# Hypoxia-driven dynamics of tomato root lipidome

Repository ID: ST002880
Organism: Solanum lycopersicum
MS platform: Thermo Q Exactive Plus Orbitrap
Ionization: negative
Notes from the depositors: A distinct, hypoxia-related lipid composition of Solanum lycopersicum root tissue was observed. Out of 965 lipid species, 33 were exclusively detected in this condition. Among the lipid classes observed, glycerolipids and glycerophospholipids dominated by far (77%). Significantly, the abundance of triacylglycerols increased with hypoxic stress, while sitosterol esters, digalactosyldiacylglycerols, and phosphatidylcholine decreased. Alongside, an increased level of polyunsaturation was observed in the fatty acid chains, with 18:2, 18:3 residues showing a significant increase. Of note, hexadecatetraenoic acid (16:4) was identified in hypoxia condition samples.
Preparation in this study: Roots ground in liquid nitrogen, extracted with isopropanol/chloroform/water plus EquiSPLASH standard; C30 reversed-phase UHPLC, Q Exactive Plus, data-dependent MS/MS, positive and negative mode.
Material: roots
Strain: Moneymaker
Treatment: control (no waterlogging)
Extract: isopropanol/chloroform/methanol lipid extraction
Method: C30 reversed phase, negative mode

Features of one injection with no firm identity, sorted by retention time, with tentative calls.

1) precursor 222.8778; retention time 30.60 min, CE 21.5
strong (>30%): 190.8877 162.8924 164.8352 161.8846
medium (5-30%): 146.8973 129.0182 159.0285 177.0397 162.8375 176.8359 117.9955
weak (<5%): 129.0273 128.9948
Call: Likely inorganic or metal-containing ion.

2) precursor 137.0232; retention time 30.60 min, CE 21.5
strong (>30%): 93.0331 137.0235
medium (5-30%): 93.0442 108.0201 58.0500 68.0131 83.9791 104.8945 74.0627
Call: Mass differences fit CO2 to 93.0331.

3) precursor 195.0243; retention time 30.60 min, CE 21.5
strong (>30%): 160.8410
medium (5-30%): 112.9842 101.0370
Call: Likely inorganic or metal-containing ion. The spectrum may be mixed.
